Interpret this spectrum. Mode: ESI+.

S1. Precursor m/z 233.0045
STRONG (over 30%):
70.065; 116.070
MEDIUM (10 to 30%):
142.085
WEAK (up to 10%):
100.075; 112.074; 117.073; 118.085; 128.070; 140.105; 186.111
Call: No formula scored well. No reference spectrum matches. Elutes at 16 s.

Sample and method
Source given for the study: Homo sapiens
MS platform: maXis
Preparation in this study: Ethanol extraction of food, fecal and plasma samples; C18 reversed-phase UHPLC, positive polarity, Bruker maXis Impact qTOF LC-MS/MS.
This injection: method: C18 RP-UHPLC, positive polarity, Bruker maXis Impact; material: wine.white; extract: ethanol
Study: CIAO C18-LC-MS/MS Positive Polarity
